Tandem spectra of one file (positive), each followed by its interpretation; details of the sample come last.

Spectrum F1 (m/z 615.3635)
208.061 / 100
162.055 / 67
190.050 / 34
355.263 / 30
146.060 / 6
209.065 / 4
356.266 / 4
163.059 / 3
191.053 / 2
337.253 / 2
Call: Best ion formula, uncertain: C34H51N2O8+. Likely class: Steroids and steroid derivatives. Eluted at 5.6 min.
Peak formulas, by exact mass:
- 146.060 C9H8NO+
- 162.055 C9H8NO2+
- 190.050 C10H8NO3+
- 208.061 C10H10NO4+
- 355.263 C24H35O2+

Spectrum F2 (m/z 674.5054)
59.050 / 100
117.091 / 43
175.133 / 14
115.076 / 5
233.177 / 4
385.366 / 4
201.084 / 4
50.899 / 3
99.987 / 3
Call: [M+NH4]+ of C33H68O12, probably PPG (11), CC(O)COC(C)COC(C)COC(C)COC(C)COC(C)COC(C)COC(C)COC(C)COC(C)COC(C)CO. Likely class: Organooxygen compounds. Eluted at 5.6 min.
Peak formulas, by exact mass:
- 59.050 C3H7O+
- 115.076 C6H11O2+
- 117.091 C6H13O2+
- 175.133 C9H19O3+
Structure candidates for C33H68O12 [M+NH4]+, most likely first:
- 0.82 PPG (11), CC(O)COC(C)COC(C)COC(C)COC(C)COC(C)COC(C)COC(C)COC(C)COC(C)COC(C)CO
- 0.18 other

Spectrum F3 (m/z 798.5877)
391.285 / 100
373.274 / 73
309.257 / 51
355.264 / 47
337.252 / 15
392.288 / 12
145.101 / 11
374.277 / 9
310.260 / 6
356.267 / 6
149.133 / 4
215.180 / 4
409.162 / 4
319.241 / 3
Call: Likely 12-Ketolithocholic acid, CC(CCC(=O)O)C1CCC2C3CCC4CC(O)CCC4(C)C3CC(=O)C12C or a close isomer (C24H38O4, [2M+NH4]+). Likely class: Steroids and steroid derivatives. Another ion of the same compound would help confirm this. Eluted at 5.4 min.
Peak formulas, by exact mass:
- 145.101 C11H13+
- 309.257 C23H33+
- 337.252 C24H33O+
- 355.264 C24H35O2+
- 373.274 C24H37O3+
- 391.285 C24H39O4+

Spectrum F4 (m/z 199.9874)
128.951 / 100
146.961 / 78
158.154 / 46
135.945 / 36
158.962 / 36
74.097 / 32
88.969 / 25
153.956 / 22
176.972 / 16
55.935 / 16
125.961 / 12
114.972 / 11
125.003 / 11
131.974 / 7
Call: Likely inorganic or metal-containing ion. Eluted at 5.6 min.

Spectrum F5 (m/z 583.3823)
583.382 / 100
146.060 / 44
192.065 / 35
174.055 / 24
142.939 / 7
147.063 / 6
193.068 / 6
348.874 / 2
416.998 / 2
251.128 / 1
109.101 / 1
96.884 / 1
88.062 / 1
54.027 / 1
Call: The ion is C30H56NaO9+. Another ion of the same compound would help confirm this. Some main peaks are unassigned, so the spectrum may be mixed. Eluted at 5.4 min.

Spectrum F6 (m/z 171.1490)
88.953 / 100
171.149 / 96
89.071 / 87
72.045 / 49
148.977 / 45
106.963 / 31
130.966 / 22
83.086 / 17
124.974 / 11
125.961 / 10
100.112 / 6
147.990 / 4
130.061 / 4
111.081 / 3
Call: C9H19N2O+; most likely C9H18N2O as [M+H]+. No structure assigned. Eluted at 5.7 min.

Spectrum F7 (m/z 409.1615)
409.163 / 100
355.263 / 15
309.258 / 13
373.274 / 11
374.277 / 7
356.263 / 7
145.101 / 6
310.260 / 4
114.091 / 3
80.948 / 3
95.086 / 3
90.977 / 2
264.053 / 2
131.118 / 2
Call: The ion is C22H26NaO6+. Another ion of the same compound would help confirm this. Eluted at 5.6 min.

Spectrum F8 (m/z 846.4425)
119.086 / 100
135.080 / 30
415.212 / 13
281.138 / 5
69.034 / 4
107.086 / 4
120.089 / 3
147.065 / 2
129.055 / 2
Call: C48H64NO12+; most likely C24H30O6 as [2M+NH4]+. No structure assigned. Another ion of the same compound would help confirm this. Eluted at 5.5 min.
Peak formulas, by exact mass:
- 69.034 C4H5O+
- 119.086 C9H11+
- 135.080 C9H11O+
- 281.138 C15H21O5+
- 415.212 C24H31O6+

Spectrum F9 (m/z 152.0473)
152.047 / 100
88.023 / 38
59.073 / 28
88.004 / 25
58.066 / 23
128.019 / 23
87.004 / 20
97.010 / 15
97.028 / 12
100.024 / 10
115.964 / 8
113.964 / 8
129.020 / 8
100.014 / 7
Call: The ion is C6H11KNO+. Another ion of the same compound would help confirm this. Eluted at 5.3 min.

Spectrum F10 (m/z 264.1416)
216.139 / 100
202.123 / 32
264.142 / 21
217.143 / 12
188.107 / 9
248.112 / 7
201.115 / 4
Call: Formula candidates: C15H22NOS+, score 0.83. Top candidate: [M+H]+ of C15H21NOS. If C15H22NOS+: fragments: 216.139 C14H18NO+, 202.123 C13H16NO+, 188.107 C12H14NO+. Losses from the precursor: CH4S to 216.139. Eluted at 5.6 min.

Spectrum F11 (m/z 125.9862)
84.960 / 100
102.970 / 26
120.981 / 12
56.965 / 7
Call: Probably not a sample metabolite as such: calcium adduct ion, CaC3H4NO2+. Eluted at 5.2 min.

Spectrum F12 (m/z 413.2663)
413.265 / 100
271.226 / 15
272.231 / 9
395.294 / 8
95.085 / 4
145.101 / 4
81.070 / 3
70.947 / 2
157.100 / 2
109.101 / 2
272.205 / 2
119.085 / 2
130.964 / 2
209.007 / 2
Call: Best ion formula, uncertain: C24H38NaO4+. Eluted at 5.2 min.
Peak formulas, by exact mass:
- 81.070 C6H9+
- 95.085 C7H11+
- 109.101 C8H13+
- 119.085 C9H11+
- 145.101 C11H13+
- 157.100 C12H13+
- 271.226 C16H31O3+
- 413.265 C24H38NaO4+ (precursor)
Structure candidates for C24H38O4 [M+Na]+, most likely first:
- 0.10 3a,7k-chenodeoxy-cholic-acid, CC(CCC(=O)O)C1CCC2C3C(=O)CC4CC(O)CCC4(C)C3CCC12C
- 0.90 other

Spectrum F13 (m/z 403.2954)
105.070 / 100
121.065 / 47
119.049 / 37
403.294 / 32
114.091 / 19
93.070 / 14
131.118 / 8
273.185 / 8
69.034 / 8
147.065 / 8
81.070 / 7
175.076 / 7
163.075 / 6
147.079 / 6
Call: Best ion formula, uncertain: C24H39N2O3+. Another ion of the same compound would help confirm this. Eluted at 5.3 min.
Peak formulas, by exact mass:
- 69.034 C4H5O+
- 81.070 C6H9+
- 93.070 C7H9+
- 105.070 C8H9+
- 114.091 C6H12NO+
- 119.049 C8H7O+
- 121.065 C8H9O+
- 131.118 C6H15N2O+
- 163.075 C10H11O2+
- 175.076 C11H11O2+
- 273.185 C18H25O2+
- 403.294 C24H39N2O3+ (precursor)

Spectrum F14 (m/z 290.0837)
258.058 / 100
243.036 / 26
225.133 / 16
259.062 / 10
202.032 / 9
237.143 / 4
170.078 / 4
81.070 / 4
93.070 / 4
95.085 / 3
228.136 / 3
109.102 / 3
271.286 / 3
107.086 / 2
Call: Best ion formula, uncertain: C15H16NO3S+. A better scan would help confirm this. Eluted at 5.7 min.
Peak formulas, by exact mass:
- 202.032 C11H8NOS+ (loss of C4H8O2)
- 243.036 C13H9NO2S+•
- 258.058 C14H12NO2S+ (loss of CH4O)

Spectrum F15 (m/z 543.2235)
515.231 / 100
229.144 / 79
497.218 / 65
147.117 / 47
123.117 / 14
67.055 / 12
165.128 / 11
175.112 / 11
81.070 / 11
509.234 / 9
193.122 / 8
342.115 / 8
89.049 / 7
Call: Formula candidates: C30H31N4O6+, score 0.35. Losses from the precursor: CO to 515.231, CH2O2 to 497.218. Low-mass fragments fit 165.128 C11H17O+, 147.117 C11H15+, 123.117 C9H15+, 81.070 C6H9+, 67.055 C5H7+. Eluted at 5.4 min.

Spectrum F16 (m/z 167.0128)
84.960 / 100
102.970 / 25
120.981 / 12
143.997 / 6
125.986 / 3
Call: Likely inorganic or metal-containing ion. Eluted at 5.3 min.

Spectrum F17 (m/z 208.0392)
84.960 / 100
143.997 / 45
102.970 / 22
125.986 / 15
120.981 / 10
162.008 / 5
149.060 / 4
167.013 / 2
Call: Probably not a sample metabolite as such: calcium adduct ion, CaC7H10N3O2+. Eluted at 5.5 min.

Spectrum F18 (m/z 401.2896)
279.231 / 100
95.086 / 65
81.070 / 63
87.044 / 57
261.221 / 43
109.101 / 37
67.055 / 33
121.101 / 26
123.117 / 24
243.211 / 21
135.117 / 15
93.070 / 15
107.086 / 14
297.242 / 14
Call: Best ion formula, uncertain: C22H41O6+. Eluted at 5.7 min.
Peak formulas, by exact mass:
- 67.055 C5H7+
- 81.070 C6H9+
- 87.044 C4H7O2+
- 93.070 C7H9+
- 95.086 C7H11+
- 107.086 C8H11+
- 109.101 C8H13+
- 121.101 C9H13+
- 123.117 C9H15+
- 135.117 C10H15+
- 279.231 C18H31O2+
- 297.242 C18H33O3+

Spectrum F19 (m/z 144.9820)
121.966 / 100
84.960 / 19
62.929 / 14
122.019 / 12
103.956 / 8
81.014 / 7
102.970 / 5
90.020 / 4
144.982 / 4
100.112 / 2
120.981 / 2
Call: Likely inorganic or metal-containing ion. Eluted at 5.5 min.

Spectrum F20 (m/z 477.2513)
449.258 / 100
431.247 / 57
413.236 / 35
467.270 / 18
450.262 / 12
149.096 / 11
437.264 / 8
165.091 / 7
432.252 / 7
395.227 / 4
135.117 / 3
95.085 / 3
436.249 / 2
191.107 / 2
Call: Formula candidates: C25H38N2O5P+, score 0.15; C26H38ClN2O4+, score 0.09. Losses from the precursor: CO to 449.258, CH2O2 to 431.247, CH2O2 + H2O to 413.236. Eluted at 5.7 min.

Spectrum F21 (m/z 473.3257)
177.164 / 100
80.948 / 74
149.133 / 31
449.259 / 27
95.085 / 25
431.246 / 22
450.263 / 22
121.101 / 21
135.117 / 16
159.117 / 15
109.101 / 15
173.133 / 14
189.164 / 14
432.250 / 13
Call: C29H45O5+; most likely C29H44O5 as [M+H]+. No structure assigned. Eluted at 5.7 min.
Peak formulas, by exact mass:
- 95.085 C7H11+
- 109.101 C8H13+
- 121.101 C9H13+
- 135.117 C10H15+
- 149.133 C11H17+
- 159.117 C12H15+
- 173.133 C13H17+
- 177.164 C13H21+
- 189.164 C14H21+

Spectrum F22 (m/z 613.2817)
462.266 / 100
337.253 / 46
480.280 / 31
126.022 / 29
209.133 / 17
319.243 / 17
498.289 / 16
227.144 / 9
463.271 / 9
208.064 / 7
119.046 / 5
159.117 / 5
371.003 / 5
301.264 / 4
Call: Tentatively 3-Sulfocholyltaurine, CC(CCC(=O)NCCS(=O)(=O)O)C1CCC2C3C(O)CC4CC(OS(=O)(=O)O)CCC4(C)C3CC(O)C12C or a related isomer (C26H45NO10S2, [M+NH4]+). Likely class: Steroids and steroid derivatives. Eluted at 5.7 min.
Peak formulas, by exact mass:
- 126.022 C2H8NO3S+
- 159.117 C12H15+
- 208.064 C7H14NO4S+
- 227.144 C16H19O+
- 301.264 C20H33N2+
Structure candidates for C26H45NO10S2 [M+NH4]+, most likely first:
- 0.28 3-Sulfocholyltaurine, CC(CCC(=O)NCCS(=O)(=O)O)C1CCC2C3C(O)CC4CC(OS(=O)(=O)O)CCC4(C)C3CC(O)C12C
- 0.14 CC(CCC(=O)NCCS(=O)(=O)O)C1CCC2C3C(OS(=O)(=O)O)CC4CC(O)CCC4(C)C3CC(O)C12C
- 0.03 CC(CCC(=O)NCCS(=O)(=O)O)C1CCC2C3C(O)CC4CC(O)CCC4(C)C3CC(OS(=O)(=O)O)C12C (in silico)
- 0.55 other

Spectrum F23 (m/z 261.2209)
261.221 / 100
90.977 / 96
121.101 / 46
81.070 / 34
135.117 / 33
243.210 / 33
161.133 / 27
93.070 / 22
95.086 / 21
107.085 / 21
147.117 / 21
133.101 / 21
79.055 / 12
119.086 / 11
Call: The ion is C18H29O+. Eluted at 5.3 min.
Peak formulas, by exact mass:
- 79.055 C6H7+
- 81.070 C6H9+
- 93.070 C7H9+
- 95.086 C7H11+
- 107.085 C8H11+
- 119.086 C9H11+
- 121.101 C9H13+
- 133.101 C10H13+
- 135.117 C10H15+
- 147.117 C11H15+
- 161.133 C12H17+
- 243.210 C18H27+ (loss of H2O)
- 261.221 C18H29O+ (precursor)

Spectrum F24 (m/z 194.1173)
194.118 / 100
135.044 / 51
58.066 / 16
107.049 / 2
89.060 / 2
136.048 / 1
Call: Tentatively (4-carboxyphenyl)methyl-trimethylazanium, C[N+](C)(C)Cc1ccc(C(=O)O)cc1 (C11H16NO2, [M]+). Eluted at 5.7 min.
Peak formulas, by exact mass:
- 58.066 C3H8N+
- 107.049 C7H7O+ (loss of C4H9NO)
- 135.044 C8H7O2+ (loss of C3H9N)
- 194.118 C11H16NO2+ (precursor)
Structure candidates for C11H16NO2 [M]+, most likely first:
- 0.58 (4-carboxyphenyl)methyl-trimethylazanium, C[N+](C)(C)Cc1ccc(C(=O)O)cc1
- 0.06 (3-carboxyphenyl)methyl-trimethylazanium, C[N+](C)(C)Cc1cccc(C(=O)O)c1
- 0.36 other

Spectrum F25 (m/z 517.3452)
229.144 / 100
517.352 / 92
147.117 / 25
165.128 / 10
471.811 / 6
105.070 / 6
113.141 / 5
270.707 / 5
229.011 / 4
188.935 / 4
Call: Low-mass fragments fit 165.128 C11H17O+, 147.117 C11H15+, 105.070 C8H9+. Eluted at 5.7 min.

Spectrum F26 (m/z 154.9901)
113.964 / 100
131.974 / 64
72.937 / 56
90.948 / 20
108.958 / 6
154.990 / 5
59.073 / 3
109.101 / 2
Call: Likely inorganic or metal-containing ion. Eluted at 5.4 min.

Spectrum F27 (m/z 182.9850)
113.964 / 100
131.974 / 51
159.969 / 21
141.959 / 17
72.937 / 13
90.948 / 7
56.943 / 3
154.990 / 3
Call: Likely inorganic or metal-containing ion. Eluted at 5.3 min.

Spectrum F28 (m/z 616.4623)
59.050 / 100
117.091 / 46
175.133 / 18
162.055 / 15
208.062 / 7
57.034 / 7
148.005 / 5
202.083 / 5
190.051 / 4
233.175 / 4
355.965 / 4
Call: [M+NH4]+ of C30H62O11, probably PPG (10), CC(O)COC(C)COC(C)COC(C)COC(C)COC(C)COC(C)COC(C)COC(C)COC(C)CO. Likely class: Organooxygen compounds. Eluted at 5.3 min.
Peak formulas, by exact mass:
- 57.034 C3H5O+
- 59.050 C3H7O+
- 117.091 C6H13O2+
- 162.055 C9H8NO2+
- 175.133 C9H19O3+
- 208.062 C10H10NO4+
Structure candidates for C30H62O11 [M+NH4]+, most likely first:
- 0.87 PPG (10), CC(O)COC(C)COC(C)COC(C)COC(C)COC(C)COC(C)COC(C)COC(C)COC(C)CO
- 0.04 CC(O)COC(C)COC(C)COC(C)COC(C)COCC(C)OCC(C)OCC(C)OCC(C)OCC(C)O
- 0.09 other

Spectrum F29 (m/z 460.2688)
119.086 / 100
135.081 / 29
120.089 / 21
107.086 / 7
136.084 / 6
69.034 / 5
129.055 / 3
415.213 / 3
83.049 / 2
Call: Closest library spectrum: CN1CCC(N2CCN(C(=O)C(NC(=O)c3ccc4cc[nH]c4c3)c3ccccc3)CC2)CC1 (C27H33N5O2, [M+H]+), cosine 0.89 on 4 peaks; too weak to name it. Low-mass fragments fit 135.081 C9H11O+, 119.086 C9H11+, 107.086 C8H11+. Eluted at 5.6 min.
